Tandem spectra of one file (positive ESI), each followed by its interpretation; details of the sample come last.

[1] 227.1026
data = [(84.0446,100,"C4H6NO+ (loss of C6H9NO3)"),(116.0695,90,"C5H10NO2+ (loss of C5H5NO2)"),(70.0659,40,"C4H8N+ (loss of C6H7NO4)"),(120.0805,27,"C8H10N+ (loss of C2H5NO4)"),(152.0812,14),(181.0970,13,"C9H13N2O2+ (loss of CH2O2)"),(103.0554,8),(84.0809,8,"C5H10N+ (loss of C5H5NO4)"),(180.1154,7),(133.0259,5),(91.0535,5,"C7H7+ (loss of C3H8N2O4)"),(166.0837,5)]
Identity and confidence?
Ion C10H15N2O4+, likely [M+H]+ of C10H14N2O4; structure open. Class: Carboxylic acids and derivatives. A better scan would help confirm this. Estimated probability 0.88. Observed at 38 s.

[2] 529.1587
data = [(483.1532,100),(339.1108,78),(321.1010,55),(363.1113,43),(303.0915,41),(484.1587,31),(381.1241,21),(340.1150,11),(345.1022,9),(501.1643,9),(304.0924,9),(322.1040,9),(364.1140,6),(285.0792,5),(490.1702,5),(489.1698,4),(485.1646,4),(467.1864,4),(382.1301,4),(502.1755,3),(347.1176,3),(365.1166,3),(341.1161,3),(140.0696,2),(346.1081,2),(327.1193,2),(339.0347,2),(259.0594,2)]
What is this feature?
Losses from the precursor: CH2O2 to 483.1532. Formula candidates: C33H25N2O3S+ (score 0.21, explains 87%). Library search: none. Observed at 173 s.

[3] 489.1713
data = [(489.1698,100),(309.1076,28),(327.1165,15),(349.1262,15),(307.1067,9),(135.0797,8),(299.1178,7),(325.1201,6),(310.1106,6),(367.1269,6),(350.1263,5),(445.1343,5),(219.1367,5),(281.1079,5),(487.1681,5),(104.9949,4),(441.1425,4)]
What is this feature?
Losses from the precursor: C6H10O5 to 327.1165, C6H12O6 to 309.1076. Formula: undetermined. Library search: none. Observed at 173 s.

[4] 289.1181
data = [(170.0963,100,"C12H12N+ (loss of C3H5NO4)"),(180.0821,21),(216.1038,19),(168.0812,18,"C12H10N+ (loss of C3H7NO4)"),(171.0987,13),(156.0809,10,"C11H10N+ (loss of C4H7NO4)"),(155.0709,10,"C8H11O3+ (loss of C7H6N2O)"),(210.0929,10),(188.0712,9,"C11H10NO2+ (loss of C4H7NO2)"),(182.0963,8,"C13H12N+ (loss of C2H5NO4)"),(198.0898,8),(272.0893,7),(208.0764,6),(212.0708,6,"C13H10NO2+ (loss of C2H7NO2)"),(181.0867,5),(167.0746,5),(130.0636,4),(217.1042,4),(144.0818,4),(143.0828,4),(186.0907,4),(184.0812,3),(254.0833,3),(226.0884,3),(169.0856,3)]
What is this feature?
Best ion formula, uncertain: C15H17N2O4+. This spectrum alone may not be enough to confirm it. Estimated probability 0.74. Observed at 190 s.
Possible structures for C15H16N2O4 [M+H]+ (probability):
- 0.31 O=C(O)CCC1NC(C(=O)O)Cc2c1[nH]c1ccccc21
- 0.06 O=C(O)CCC1(C(=O)O)NCCc2c1[nH]c1ccccc21
- 0.63 other

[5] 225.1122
data = [(161.0957,100,"C11H13O+ (loss of CH2O2 + H2O)"),(181.0765,82),(119.0852,62,"C9H11+ (loss of C3H6O4)"),(209.0716,58),(147.0800,55,"C10H11O+ (loss of C2H6O3)"),(105.0701,38,"C8H9+ (loss of C4H8O4)"),(133.1013,34,"C10H13+ (loss of C2H4O4)"),(154.0650,32),(91.0541,32,"C7H7+ (loss of C5H10O4)"),(117.0696,23,"C9H9+ (loss of C3H8O4)"),(128.0622,20,"C10H8+•"),(143.0845,19,"C11H11+ (loss of CH6O4)"),(79.0539,16,"C6H7+ (loss of C6H10O4)"),(189.0905,15,"C12H13O2+ (loss of 2 H2O)"),(129.0685,13),(160.9913,12),(133.0621,10),(93.0696,10,"C7H9+ (loss of C5H8O4)"),(162.0981,8),(179.1072,7,"C11H15O2+ (loss of CH2O2)"),(107.0497,6,"C7H7O+ (loss of C5H10O3)"),(165.0920,6),(148.0848,5),(210.0724,5),(92.0590,5),(155.0631,5),(125.0582,5),(120.0872,4)]
Best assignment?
Ion C12H17O4+, likely [M+H]+ of C12H16O4; structure open. Estimated probability 0.88. Observed at 201 s.

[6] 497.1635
data = [(497.1627,100,"C21H30NaO12+ precursor"),(335.0950,84,"C11H20NaO10+ (loss of C10H10O2)"),(131.0490,65,"C9H7O+"),(185.0570,27,"C10H10NaO2+"),(333.0786,24,"C11H18NaO10+ (loss of C10H12O2)"),(163.0752,19,"C10H11O2+"),(336.0970,12),(132.0519,7),(103.0533,5,"C8H7+"),(215.0526,4,"C7H12NaO6+"),(383.1011,4),(334.0834,4),(143.0300,3),(186.0607,3),(305.0979,3),(201.0341,2),(203.0544,2),(164.0822,2),(301.0370,2),(201.0080,2),(393.0862,2),(331.0318,2),(140.0670,1),(317.0858,1),(337.0959,1),(187.0551,1),(367.1303,1),(169.1217,1)]
Which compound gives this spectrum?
Ion C21H30NaO12+, likely [M+Na]+ of C21H30O12; structure open. Class: Fatty Acyls. Estimated probability 0.98. Observed at 208 s.
Possible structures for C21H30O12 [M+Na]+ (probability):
- 0.14 COc1cc(C=CCOC2OC(COC3OCC(O)(CO)C3O)C(O)C(O)C2O)ccc1O
- 0.86 other

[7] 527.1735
data = [(161.0589,100,"C10H9O2+"),(527.1737,95,"C22H32NaO13+ precursor"),(335.0948,80,"C11H20NaO10+ (loss of C11H12O3)"),(215.0679,57,"C11H12NaO3+"),(333.0794,30,"C11H18NaO10+ (loss of C11H14O3)"),(193.0858,23,"C11H13O3+"),(133.0646,21,"C9H9O+"),(184.0493,21,"C10H9NaO2+•"),(162.0632,15),(142.9380,13),(336.0976,10),(185.0563,9,"C10H10NaO2+"),(334.0842,5),(105.0699,4,"C8H9+"),(216.0690,4),(144.9357,4),(143.0317,4),(494.0230,3),(201.0355,3),(203.0522,3),(160.0746,3),(493.0261,2),(115.0540,2),(143.0558,2),(134.0659,2),(131.0501,2),(186.0610,2),(165.0154,2)]
What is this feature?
Tentatively COc1cc(C=CCOC2OC(COC3OC(CO)C(O)C3O)C(O)C(O)C2O)cc(OC)c1O or a related isomer (C22H32O13, [M+Na]+). Estimated probability 0.51. Observed at 212 s.
Possible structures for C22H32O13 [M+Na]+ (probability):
- 0.20 COc1cc(C=CCOC2OC(COC3OCC(O)(CO)C3O)C(O)C(O)C2O)cc(OC)c1O
- 0.04 COc1cc(C=CCOC2OC(COC3OC(CO)C(O)C3O)C(O)C(O)C2O)cc(OC)c1O
- 0.76 other

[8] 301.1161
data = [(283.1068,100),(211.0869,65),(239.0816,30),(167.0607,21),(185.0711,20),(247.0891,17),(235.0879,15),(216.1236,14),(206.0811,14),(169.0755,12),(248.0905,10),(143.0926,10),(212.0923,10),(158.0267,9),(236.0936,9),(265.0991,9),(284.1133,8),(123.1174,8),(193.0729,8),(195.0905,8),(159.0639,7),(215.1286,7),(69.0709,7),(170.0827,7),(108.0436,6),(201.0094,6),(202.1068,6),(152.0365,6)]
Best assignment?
Reads as calcium adduct ion (CaC7H23N3O7+). Estimated probability 0.72. Observed at 214 s.

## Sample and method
Source given for the study: food metagenome
Instrument: maXis
Preparation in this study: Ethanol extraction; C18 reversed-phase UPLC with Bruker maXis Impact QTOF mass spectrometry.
Method: C18 RP-UPLC, Bruker maXis Impact QTOF
Material: food
Extract: ethanol
Dataset: ONR - Human Diet - QTOF
